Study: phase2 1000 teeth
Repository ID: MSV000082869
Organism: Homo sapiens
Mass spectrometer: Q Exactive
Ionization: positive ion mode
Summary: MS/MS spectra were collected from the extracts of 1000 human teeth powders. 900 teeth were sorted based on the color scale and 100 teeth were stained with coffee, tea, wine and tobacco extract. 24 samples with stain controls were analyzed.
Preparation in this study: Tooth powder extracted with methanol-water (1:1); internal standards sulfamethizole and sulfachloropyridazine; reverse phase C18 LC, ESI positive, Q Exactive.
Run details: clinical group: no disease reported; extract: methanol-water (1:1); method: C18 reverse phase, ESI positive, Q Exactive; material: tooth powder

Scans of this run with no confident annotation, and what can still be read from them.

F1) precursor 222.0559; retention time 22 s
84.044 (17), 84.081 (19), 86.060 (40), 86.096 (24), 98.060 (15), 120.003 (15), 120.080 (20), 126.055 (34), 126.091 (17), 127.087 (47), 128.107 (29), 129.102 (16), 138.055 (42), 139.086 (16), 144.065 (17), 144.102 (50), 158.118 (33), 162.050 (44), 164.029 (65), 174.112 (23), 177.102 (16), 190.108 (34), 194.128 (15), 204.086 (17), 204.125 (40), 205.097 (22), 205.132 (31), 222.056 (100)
Ion formula C9H13NNaO2S+; adduct and structure open. Another ion of the same compound would help confirm this.

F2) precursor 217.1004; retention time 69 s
76.039 (5, C2H6NO2+), 80.948 (5), 86.096 (8, C5H12N+), 90.055 (19, C3H8NO2+), 91.054 (18, C7H7+), 100.076 (10, C5H10NO+), 109.065 (19, C7H9O+), 114.091 (23, C6H12NO+), 119.060 (4, C7H7N2+ (loss of C2H10O2S)), 124.052 (6), 146.136 (4), 155.016 (100), 200.074 (61, C9H14NO2S+ (loss of NH3))
Likely formula C9H13NO2S ([M+NH4]+, ion C9H17N2O2S+). Class: Benzene and substituted derivatives.
Possible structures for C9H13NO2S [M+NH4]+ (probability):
N-Ethyl-o-toluenesulfonamide, CCNS(=O)(=O)c1ccccc1C (49%)
Ethyl tosylamide, CCNS(=O)(=O)c1ccc(C)cc1 (17%)
N1,N1,4-trimethylbenzene-1-sulfonamide, Cc1ccc(S(=O)(=O)N(C)C)cc1 (8%)
N,N,2-trimethylbenzenesulfonamide, Cc1ccccc1S(=O)(=O)N(C)C (5%)
something else (21%)

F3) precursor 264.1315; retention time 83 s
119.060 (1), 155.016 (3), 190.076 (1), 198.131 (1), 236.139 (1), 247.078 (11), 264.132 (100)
Ion formula C11H19N3NaO3+; adduct and structure open. Another ion of the same compound would help confirm this.

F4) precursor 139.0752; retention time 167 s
81.070 (4, C6H9+ (loss of C2H2O2)), 83.086 (19, C6H11+ (loss of C2O2)), 91.054 (7, C7H7+ (loss of CH4O2)), 93.070 (34, C7H9+ (loss of CH2O2)), 95.049 (4), 95.085 (3), 97.065 (21, C6H9O+ (loss of C2H2O)), 97.991 (10), 111.080 (76, C7H11O+ (loss of CO)), 113.964 (9), 116.002 (8), 121.028 (100), 121.101 (5), 139.075 (18, precursor)
Ion formula C8H11O2+; adduct and structure open.

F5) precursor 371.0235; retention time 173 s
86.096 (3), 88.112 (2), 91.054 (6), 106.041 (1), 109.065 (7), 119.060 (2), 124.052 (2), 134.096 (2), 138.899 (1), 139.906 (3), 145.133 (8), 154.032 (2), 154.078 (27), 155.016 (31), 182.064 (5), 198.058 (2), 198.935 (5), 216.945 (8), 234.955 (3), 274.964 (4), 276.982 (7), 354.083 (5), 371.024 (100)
Fragments with one fitting formula: 145.133 C7H17N2O+, 134.096 C9H12N+, 119.060 C7H7N2+, 109.065 C7H9O+, 91.054 C7H7+, 88.112 C5H14N+, 86.096 C5H12N+. Often a marker: 91.054 (benzyl or tropylium); isomers are possible.

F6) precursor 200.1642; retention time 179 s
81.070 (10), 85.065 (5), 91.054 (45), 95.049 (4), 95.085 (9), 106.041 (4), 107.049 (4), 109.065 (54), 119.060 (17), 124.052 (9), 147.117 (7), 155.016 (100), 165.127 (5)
Best ion formula, uncertain: C11H22NO2+. Some main peaks are unassigned, so the spectrum may be mixed.

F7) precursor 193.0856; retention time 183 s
79.054 (5, C6H7+), 81.070 (8, C6H9+), 91.054 (10, C7H7+), 93.070 (10, C7H9+), 97.065 (6, C6H9O+ (loss of C5H4O2)), 105.070 (14, C8H9+ (loss of C3H4O3)), 107.085 (11, C8H11+ (loss of C3H2O3)), 109.065 (14, C7H9O+ (loss of C4H4O2)), 119.086 (17, C9H11+ (loss of C2H2O3)), 121.028 (100, C7H5O2+ (loss of C4H8O)), 123.080 (5, C8H11O+ (loss of C3H2O2)), 133.065 (3), 133.101 (6), 139.039 (44, C7H7O3+ (loss of C4H6)), 147.117 (42), 151.039 (4, C8H7O3+ (loss of C3H6)), 157.101 (14), 165.127 (9), 175.075 (8, C11H11O2+ (loss of H2O)), 175.112 (9), 193.086 (31, precursor)
Likely formula C11H14O4 ([M+H-H2O]+, ion C11H13O3+). This scan alone may not settle the call.
Possible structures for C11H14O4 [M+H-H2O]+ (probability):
Sinapyl alcohol, COc1cc(C=CCO)cc(OC)c1O (13%)
something else (87%)

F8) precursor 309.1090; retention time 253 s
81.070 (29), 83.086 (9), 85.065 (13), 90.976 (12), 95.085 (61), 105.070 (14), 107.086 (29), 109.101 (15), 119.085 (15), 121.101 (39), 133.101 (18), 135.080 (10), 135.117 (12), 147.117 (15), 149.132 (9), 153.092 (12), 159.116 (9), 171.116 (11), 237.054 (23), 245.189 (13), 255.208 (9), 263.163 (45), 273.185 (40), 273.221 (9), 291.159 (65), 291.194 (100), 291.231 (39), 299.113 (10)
Fragments with one fitting formula: 171.116 C13H15+, 149.132 C11H17+, 147.117 C11H15+, 135.117 C10H15+, 135.080 C9H11O+, 133.101 C10H13+, 121.101 C9H13+, 119.085 C9H11+, 109.101 C8H13+, 107.086 C8H11+, 105.070 C8H9+, 95.085 C7H11+, 85.065 C5H9O+, 83.086 C6H11+, 81.070 C6H9+.
